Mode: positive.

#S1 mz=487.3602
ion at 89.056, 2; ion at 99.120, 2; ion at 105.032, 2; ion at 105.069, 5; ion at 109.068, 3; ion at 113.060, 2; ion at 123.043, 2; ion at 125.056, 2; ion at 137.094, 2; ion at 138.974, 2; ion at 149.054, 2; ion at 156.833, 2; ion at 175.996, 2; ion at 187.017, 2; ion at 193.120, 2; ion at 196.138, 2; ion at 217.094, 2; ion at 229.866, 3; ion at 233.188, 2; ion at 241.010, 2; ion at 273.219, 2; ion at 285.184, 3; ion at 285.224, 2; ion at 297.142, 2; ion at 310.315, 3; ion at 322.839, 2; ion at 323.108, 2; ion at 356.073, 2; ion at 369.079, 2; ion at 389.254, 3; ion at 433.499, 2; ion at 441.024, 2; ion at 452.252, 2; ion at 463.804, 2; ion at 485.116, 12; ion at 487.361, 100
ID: Tentative composition C25H52NaO7+. Another ion of the same compound would help confirm this. tR 388 s.

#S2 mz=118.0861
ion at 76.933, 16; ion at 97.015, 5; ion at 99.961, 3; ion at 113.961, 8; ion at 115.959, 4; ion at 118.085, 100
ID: Tentative composition C5H12NO2+. tR 388 s.

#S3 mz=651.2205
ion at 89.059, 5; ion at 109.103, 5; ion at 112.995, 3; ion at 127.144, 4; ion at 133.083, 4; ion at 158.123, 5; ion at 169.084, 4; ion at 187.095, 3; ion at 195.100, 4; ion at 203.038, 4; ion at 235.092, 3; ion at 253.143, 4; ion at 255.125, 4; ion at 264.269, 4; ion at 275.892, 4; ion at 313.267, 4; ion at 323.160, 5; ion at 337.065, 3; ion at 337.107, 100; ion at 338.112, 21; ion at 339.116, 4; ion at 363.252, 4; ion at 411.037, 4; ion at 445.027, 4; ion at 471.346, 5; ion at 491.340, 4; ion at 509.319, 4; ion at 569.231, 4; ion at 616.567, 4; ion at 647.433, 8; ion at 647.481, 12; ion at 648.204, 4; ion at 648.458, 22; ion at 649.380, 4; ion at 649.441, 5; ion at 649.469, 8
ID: Tentative composition C36H36NaO10+. (p = 0.50). tR 389 s.
Peaks:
323.160 C19H24NaO3+
203.038 C4H11O9+
169.084 C7H14NaO3+

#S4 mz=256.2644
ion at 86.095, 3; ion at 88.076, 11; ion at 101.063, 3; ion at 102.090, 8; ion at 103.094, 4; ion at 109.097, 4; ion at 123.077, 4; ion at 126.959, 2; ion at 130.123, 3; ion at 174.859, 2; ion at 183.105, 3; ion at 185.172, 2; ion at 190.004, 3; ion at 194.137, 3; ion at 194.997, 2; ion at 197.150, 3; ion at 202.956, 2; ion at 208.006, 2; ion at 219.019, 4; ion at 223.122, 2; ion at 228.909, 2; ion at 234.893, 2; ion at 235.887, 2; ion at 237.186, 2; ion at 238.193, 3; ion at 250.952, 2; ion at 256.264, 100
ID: Ion C16H34NO+, likely [M+H]+ of C16H33NO; structure open. tR 393 s.

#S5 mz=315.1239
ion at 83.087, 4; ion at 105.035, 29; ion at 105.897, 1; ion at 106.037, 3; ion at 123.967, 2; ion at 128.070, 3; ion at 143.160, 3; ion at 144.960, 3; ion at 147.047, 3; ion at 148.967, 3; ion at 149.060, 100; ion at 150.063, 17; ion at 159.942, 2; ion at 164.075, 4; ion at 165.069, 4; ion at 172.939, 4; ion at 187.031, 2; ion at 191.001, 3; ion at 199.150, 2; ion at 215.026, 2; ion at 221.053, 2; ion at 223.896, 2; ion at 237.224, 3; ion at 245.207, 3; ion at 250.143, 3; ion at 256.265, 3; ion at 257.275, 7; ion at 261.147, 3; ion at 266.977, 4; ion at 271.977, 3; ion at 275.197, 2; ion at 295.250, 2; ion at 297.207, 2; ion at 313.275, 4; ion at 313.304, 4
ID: [M+H]+ of C18H18O5, probably Diethylene glycol dibenzoate, O=C(OCCOCCOC(=O)c1ccccc1)c1ccccc1. This scan alone may not settle the call. (p = 0.87). tR 393 s.
Peaks:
149.060 C9H9O2+ (piece *CCOC(=O)c1ccccc1)
Candidates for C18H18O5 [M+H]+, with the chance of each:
Diethylene glycol dibenzoate, O=C(OCCOCCOC(=O)c1ccccc1)c1ccccc1, p=87%
something else, p=13%

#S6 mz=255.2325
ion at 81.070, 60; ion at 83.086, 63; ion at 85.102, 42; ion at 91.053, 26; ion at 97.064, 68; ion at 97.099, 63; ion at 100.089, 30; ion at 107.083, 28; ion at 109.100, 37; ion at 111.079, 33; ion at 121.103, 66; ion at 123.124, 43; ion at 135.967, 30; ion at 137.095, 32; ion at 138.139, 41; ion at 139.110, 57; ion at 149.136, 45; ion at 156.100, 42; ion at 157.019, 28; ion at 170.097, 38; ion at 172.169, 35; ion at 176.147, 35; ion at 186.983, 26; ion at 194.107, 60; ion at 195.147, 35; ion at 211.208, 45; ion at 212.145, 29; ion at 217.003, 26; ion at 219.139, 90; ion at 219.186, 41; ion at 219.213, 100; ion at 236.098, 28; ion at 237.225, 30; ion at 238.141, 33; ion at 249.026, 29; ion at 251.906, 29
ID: Composition C16H31O2+; not identified further. Much of the strong signal is not assigned to this ion. tR 395 s.

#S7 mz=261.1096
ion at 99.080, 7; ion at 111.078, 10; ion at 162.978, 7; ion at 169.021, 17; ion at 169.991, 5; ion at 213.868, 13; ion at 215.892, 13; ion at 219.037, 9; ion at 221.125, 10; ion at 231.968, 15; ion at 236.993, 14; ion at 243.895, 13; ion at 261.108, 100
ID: Tentative composition C13H18NaO4+. This scan alone may not settle the call. tR 396 s.

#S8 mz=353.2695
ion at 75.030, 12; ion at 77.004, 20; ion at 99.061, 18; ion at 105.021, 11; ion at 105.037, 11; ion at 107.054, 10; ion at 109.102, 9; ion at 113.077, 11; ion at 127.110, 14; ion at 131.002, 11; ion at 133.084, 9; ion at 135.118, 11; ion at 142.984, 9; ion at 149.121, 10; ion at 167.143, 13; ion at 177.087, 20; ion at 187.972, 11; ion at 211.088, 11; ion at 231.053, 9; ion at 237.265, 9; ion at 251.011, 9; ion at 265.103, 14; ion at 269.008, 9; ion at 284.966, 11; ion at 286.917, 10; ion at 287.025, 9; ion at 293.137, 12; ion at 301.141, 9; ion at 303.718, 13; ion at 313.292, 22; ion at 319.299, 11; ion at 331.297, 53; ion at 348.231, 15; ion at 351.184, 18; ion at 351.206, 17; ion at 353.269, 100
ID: Tentative composition C19H38NaO4+. Another ion of the same compound would help confirm this. Much of the strong signal is not assigned to this ion. tR 398 s.

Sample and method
Sample origin: Homo sapiens
Mass spectrometer: maXis
Sample metadata: extract: ethanol extraction; recent antibiotic use: <1 week; material: stool
Data set: CMI - UVA Fecal Metabolomics 10.11.2018
Accession: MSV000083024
